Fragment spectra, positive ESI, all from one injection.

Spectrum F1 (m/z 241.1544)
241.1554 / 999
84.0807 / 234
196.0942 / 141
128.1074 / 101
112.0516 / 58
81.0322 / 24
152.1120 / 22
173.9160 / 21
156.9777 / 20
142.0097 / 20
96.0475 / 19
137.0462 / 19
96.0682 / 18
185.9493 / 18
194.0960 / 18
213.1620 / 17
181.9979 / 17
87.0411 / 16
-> C12H21N2O3+; most likely C12H20N2O3 as [M+H]+. No structure assigned. A better scan would help confirm this. RT 0.4 min.
Peak assignments: 81.0322 C5H5O+; 84.0807 C5H10N+; 128.1074 C7H14NO+; 213.1620 C11H21N2O2+ (CO lost); 241.1554 C12H21N2O3+ (precursor)

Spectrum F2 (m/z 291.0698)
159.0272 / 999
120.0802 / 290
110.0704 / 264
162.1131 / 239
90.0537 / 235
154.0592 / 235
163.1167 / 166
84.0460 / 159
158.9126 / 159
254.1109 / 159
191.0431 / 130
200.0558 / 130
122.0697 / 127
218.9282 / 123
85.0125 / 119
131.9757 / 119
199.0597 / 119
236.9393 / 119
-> Tentatively Inosine, O=c1nc[nH]c2c1ncn2C1OC(CO)C(O)C1O (C10H12N4O5, [M+Na]+). Class: Purine nucleosides. A better scan would help confirm this. RT 0.4 min.
Peak assignments: 84.0460 C4H6NO+; 122.0697 C4H9N3Na+; 154.0592 C4H9N3NaO2+; 200.0558 C8H10NO5+ (C2H2N3Na lost)
Ranked candidates for C10H12N4O5 [M+Na]+: Inosine, O=c1nc[nH]c2c1ncn2C1OC(CO)C(O)C1O, p=69%; Allopurinol riboside, OCC1OC(n2ncc3c(O)ncnc32)C(O)C1O, p=4%; none of these, p=27%

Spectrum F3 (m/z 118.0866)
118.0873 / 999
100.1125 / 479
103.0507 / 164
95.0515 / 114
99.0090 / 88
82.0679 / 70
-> Best ion formula, uncertain: C5H12NO2+. RT 0.5 min.

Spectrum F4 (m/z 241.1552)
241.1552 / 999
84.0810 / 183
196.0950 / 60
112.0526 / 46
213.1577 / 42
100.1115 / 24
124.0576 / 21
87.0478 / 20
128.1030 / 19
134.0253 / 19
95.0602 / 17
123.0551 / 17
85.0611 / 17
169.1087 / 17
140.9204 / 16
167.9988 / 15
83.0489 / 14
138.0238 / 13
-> Best ion formula, uncertain: C12H21N2O3+. RT 0.5 min.
Peak assignments: 83.0489 C5H7O+; 84.0810 C5H10N+; 95.0602 C5H7N2+; 100.1115 C6H14N+; 123.0551 C6H7N2O+; 241.1552 C12H21N2O3+ (precursor)

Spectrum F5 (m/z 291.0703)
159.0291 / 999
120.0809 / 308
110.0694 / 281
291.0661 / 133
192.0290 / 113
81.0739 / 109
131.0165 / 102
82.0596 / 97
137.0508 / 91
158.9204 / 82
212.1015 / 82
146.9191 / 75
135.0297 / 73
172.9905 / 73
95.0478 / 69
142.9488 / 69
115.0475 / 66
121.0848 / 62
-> Tentatively Inosine, O=c1nc[nH]c2c1ncn2C1OC(CO)C(O)C1O (C10H12N4O5, [M+Na]+). Class: Purine nucleosides. A better scan would help confirm this. RT 0.5 min.
Peak assignments: 115.0475 C2H8N2NaO2+; 120.0809 C8H10N+; 192.0290 C9H6NO4+ (CH6N3NaO lost)
Ranked candidates for C10H12N4O5 [M+Na]+: Inosine, O=c1nc[nH]c2c1ncn2C1OC(CO)C(O)C1O, p=69%; Allopurinol riboside, OCC1OC(n2ncc3c(O)ncnc32)C(O)C1O, p=4%; none of these, p=27%

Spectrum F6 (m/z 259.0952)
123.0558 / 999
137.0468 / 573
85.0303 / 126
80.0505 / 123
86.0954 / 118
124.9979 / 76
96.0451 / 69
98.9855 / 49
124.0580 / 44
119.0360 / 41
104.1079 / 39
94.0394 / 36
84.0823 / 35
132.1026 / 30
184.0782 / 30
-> By mass alone: 86.0954 C5H12N+, 80.0505 C5H6N+. RT 0.5 min.

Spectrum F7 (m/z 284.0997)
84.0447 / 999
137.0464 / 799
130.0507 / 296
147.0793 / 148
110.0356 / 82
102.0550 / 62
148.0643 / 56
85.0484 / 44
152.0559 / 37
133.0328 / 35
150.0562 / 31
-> Best ion formula, uncertain: C10H14N5O5+. RT 0.5 min.
Peak assignments: 84.0447 C4H6NO+; 102.0550 C4H8NO2+; 110.0356 C4H4N3O+; 130.0507 C5H8NO3+; 137.0464 C5H5N4O+
Ranked candidates for C10H13N5O5 [M+H]+: Nc1ccc(NC(=O)CCC(N)C(=O)O)c([N+](=O)[O-])n1 (in silico), p=11%; none of these, p=89%

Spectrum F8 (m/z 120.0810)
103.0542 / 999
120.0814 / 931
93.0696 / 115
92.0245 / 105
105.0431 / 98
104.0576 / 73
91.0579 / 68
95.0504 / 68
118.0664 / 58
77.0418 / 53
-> The ion is C8H10N+. A better scan would help confirm this. RT 0.5 min.
Peak assignments: 93.0696 C7H9+ (HCN lost); 103.0542 C8H7+ (NH3 lost); 120.0814 C8H10N+ (precursor)

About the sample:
Organism or sample type: Mus musculus
Acquired on: maXis
Health: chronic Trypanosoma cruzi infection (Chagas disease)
Material: heart tissue
Study: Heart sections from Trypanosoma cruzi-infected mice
